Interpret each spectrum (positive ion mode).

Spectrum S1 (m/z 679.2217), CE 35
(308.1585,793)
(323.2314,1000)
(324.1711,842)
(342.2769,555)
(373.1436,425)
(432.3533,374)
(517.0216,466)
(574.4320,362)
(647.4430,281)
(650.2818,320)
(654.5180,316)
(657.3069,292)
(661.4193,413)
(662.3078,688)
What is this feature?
Best ion formula, uncertain: C30H40NaO16+. This scan alone may not settle the call. Some main peaks are unassigned, so the spectrum may be mixed. Eluted at 2377 s.

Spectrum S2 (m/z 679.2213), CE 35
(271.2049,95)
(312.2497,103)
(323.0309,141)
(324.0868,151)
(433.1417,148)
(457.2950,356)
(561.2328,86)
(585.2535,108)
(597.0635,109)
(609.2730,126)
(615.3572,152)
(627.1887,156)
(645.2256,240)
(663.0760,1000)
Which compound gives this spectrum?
Best ion formula, uncertain: C30H40NaO16+. This scan alone may not settle the call. Some main peaks are unassigned, so the spectrum may be mixed. Eluted at 2349 s.

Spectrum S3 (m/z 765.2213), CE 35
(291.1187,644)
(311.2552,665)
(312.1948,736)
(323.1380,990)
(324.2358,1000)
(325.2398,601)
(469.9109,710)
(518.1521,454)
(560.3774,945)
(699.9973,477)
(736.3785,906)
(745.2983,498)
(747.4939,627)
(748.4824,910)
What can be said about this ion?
Best ion formula, uncertain: C33H42NaO19+. This scan alone may not settle the call. Some main peaks are unassigned, so the spectrum may be mixed. Eluted at 2499 s.

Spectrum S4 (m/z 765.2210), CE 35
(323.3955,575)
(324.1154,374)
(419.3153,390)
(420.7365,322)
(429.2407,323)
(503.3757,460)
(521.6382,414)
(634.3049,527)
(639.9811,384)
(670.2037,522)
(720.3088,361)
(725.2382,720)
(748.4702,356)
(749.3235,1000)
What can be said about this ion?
Best ion formula, uncertain: C33H42NaO19+. Some main peaks are unassigned, so the spectrum may be mixed. Eluted at 2507 s.

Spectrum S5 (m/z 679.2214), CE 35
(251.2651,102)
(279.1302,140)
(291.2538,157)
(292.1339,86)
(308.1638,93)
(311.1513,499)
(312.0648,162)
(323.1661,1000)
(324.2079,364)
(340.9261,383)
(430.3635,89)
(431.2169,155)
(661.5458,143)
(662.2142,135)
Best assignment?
Best ion formula, uncertain: C30H40NaO16+. This scan alone may not settle the call. Eluted at 2345 s.

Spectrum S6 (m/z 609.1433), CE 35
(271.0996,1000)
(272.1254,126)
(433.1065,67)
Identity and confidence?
Best ion formula, uncertain: C27H29O16+. This scan alone may not settle the call. Some main peaks are unassigned, so the spectrum may be mixed. Eluted at 2516 s.

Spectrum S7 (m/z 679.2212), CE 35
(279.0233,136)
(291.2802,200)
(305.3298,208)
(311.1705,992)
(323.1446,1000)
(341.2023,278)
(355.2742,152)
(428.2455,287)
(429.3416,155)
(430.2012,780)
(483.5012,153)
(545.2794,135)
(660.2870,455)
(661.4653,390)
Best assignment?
Best ion formula, uncertain: C30H40NaO16+. This scan alone may not settle the call. Eluted at 2342 s.

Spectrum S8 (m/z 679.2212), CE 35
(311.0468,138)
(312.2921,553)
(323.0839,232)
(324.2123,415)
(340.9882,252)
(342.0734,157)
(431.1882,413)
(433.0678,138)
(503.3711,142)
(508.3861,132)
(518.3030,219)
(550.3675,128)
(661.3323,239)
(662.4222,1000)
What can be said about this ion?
Best ion formula, uncertain: C30H40NaO16+. This scan alone may not settle the call. Some main peaks are unassigned, so the spectrum may be mixed. Eluted at 2343 s.

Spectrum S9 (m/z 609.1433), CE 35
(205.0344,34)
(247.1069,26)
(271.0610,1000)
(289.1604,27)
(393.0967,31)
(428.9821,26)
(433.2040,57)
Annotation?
Best ion formula, uncertain: C27H29O16+. This scan alone may not settle the call. Confidence 0.83. Eluted at 2516 s.
Possible structures for C27H28O16 [M+H]+ (probability): O=C(O)C1OC(Oc2cc3oc(-c4ccccc4)cc(=O)c3c(O)c2OC2OC(CO)C(O)C(O)C2O)C(O)C(O)C1O (0.13) | Apigenin 7-glucuronosyl-glucoside, O=C(O)C1OC(OCC2OC(Oc3cc(O)c4c(=O)cc(-c5ccc(O)cc5)oc4c3)C(O)C(O)C2O)C(O)C(O)C1O (0.07) | O=C(OC1OC(CO)C(O)C(O)C1O)C1OC(Oc2cc(O)c3c(=O)cc(-c4ccc(O)cc4)oc3c2)C(O)C(O)C1O (0.03) | something else (0.77)
Peaks: 271.0610: C15H11O5+

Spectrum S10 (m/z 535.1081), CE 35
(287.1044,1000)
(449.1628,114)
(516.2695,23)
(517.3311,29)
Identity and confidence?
Tentative formulas, best first: C16H29N2O14P2+ (score 0.11, explains 75%). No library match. Eluted at 2330 s.

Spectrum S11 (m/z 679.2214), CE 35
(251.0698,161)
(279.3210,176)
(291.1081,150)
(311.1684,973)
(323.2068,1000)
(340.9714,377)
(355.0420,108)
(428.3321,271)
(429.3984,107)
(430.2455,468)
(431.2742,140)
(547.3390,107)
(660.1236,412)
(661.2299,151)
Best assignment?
Best ion formula, uncertain: C30H40NaO16+. Eluted at 2344 s.

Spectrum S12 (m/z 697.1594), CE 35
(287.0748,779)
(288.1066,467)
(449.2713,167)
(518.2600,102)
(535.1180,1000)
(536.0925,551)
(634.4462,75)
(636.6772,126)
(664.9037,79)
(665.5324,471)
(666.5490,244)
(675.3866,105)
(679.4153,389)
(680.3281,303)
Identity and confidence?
Best ion formula, uncertain: C30H33O19+. This scan alone may not settle the call. Eluted at 2325 s.

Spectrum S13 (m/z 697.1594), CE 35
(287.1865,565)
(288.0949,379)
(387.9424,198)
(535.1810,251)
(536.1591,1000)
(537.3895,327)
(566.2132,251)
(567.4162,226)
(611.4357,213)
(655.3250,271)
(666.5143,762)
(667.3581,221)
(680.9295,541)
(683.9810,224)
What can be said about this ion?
Best ion formula, uncertain: C30H33O19+. This scan alone may not settle the call. Some main peaks are unassigned, so the spectrum may be mixed. Eluted at 2327 s.

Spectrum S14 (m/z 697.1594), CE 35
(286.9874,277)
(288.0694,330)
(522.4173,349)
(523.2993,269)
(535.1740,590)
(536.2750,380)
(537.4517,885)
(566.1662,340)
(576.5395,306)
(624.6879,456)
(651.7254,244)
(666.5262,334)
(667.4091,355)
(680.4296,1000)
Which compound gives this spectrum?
Best ion formula, uncertain: C30H33O19+. This scan alone may not settle the call. Some main peaks are unassigned, so the spectrum may be mixed. Eluted at 2328 s.

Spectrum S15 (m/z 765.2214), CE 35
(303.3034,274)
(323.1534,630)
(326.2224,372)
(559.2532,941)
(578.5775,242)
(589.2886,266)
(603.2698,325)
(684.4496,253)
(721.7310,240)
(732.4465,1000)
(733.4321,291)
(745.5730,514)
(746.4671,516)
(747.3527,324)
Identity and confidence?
Best ion formula, uncertain: C33H42NaO19+. This scan alone may not settle the call. Some main peaks are unassigned, so the spectrum may be mixed. Eluted at 2495 s.

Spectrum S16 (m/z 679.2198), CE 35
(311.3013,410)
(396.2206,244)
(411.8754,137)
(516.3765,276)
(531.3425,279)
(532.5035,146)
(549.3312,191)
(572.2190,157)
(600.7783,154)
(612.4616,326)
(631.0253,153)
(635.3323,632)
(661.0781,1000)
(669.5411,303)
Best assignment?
Best ion formula, uncertain: C30H40NaO16+. Some main peaks are unassigned, so the spectrum may be mixed. Eluted at 2448 s.

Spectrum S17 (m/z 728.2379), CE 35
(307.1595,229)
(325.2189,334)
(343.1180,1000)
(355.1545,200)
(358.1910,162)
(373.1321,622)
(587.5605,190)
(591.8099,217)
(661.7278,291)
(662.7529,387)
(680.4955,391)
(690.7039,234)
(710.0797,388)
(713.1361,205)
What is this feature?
Best ion formula, uncertain: C32H42NO18+. Some main peaks are unassigned, so the spectrum may be mixed. Eluted at 2412 s.

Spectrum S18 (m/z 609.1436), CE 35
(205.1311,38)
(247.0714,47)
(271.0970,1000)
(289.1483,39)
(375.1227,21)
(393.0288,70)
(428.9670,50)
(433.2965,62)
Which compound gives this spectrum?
Best ion formula, uncertain: C27H29O16+. This scan alone may not settle the call. Confidence 0.83. Eluted at 2513 s.
Possible structures for C27H28O16 [M+H]+ (probability): O=C(O)C1OC(Oc2cc3oc(-c4ccccc4)cc(=O)c3c(O)c2OC2OC(CO)C(O)C(O)C2O)C(O)C(O)C1O (0.13) | Apigenin 7-glucuronosyl-glucoside, O=C(O)C1OC(OCC2OC(Oc3cc(O)c4c(=O)cc(-c5ccc(O)cc5)oc4c3)C(O)C(O)C2O)C(O)C(O)C1O (0.07) | O=C(OC1OC(CO)C(O)C(O)C1O)C1OC(Oc2cc(O)c3c(=O)cc(-c4ccc(O)cc4)oc3c2)C(O)C(O)C1O (0.03) | something else (0.77)
Peaks: 393.0288: C13H13O14+ | 271.0970: C16H15O4+

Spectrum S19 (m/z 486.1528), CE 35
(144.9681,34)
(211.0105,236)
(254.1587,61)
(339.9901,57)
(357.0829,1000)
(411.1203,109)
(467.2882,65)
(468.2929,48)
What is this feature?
Precursor loses C2H5NO2 to 411.1203. Tentative formulas, best first: C21H29NO10P+ (score 0.51, explains 69%). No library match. Eluted at 2419 s.

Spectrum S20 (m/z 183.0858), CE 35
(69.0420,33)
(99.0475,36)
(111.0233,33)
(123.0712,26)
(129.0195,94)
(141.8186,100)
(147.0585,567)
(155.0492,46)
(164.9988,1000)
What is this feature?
Reads as inorganic or metal-containing ion. This scan alone may not settle the call. Confidence 0.78. Eluted at 2455 s.

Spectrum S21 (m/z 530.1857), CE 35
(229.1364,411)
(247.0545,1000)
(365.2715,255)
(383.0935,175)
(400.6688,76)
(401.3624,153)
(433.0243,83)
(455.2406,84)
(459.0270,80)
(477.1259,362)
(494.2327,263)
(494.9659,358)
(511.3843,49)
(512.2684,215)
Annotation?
No formula scored well. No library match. Eluted at 2458 s.

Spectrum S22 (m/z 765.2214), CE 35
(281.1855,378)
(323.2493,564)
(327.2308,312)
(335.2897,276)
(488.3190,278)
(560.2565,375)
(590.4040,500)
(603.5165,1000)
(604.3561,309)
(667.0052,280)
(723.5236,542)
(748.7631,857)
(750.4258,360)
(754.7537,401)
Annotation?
Best ion formula, uncertain: C33H42NaO19+. This scan alone may not settle the call. Some main peaks are unassigned, so the spectrum may be mixed. Eluted at 2506 s.

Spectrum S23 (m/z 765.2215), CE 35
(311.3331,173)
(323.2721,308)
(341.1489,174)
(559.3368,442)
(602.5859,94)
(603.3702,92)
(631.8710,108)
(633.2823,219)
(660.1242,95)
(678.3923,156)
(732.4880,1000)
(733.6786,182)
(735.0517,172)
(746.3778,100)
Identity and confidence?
Best ion formula, uncertain: C33H42NaO19+. This scan alone may not settle the call. Some main peaks are unassigned, so the spectrum may be mixed. Eluted at 2494 s.

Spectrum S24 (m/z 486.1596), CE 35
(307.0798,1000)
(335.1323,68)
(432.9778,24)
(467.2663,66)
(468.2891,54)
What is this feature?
Tentative formulas, best first: C25H30NO5P2+ (score 0.15, explains 59%). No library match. Eluted at 2357 s.

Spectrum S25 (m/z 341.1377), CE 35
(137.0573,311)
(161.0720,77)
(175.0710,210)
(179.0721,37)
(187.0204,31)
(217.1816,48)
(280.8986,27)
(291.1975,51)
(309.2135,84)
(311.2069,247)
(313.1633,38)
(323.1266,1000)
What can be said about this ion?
Best ion formula, uncertain: C20H21O5+. Confidence 0.78. Eluted at 2350 s.
Peaks: 323.1266: C20H19O4+

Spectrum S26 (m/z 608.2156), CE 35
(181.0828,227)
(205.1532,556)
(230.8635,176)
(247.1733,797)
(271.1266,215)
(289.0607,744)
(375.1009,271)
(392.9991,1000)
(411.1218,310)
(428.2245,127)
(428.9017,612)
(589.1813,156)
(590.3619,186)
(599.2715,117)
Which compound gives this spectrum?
No formula scored well. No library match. Eluted at 2510 s.

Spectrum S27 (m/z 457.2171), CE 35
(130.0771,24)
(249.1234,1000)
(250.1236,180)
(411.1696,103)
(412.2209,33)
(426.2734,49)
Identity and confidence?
Tentative formulas, best first: C21H33N2O9+ (score 0.32, explains 69%). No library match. Eluted at 2397 s.

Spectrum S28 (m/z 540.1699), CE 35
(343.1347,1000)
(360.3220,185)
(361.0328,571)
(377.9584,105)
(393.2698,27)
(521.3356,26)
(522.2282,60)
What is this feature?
No formula scored well. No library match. Eluted at 2510 s.

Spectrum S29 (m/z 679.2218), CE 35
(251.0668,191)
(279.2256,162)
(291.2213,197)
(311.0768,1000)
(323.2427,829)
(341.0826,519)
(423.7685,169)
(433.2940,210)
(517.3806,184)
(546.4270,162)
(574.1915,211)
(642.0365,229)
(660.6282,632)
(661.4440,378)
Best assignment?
Best ion formula, uncertain: C30H40NaO16+. This scan alone may not settle the call. Some main peaks are unassigned, so the spectrum may be mixed. Eluted at 2378 s.

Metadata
Listed for the study as a whole: Petroselinum crispum, blank sample
Mass spectrometer: LTQ-FT (Thermo Fisher Scientific)
This injection: treatment: cultivation shelf grown; tissue: root; cultivar: Paramount; organism: Petroselinum crispum
Title: LC-MS analysis of parsley
Accession: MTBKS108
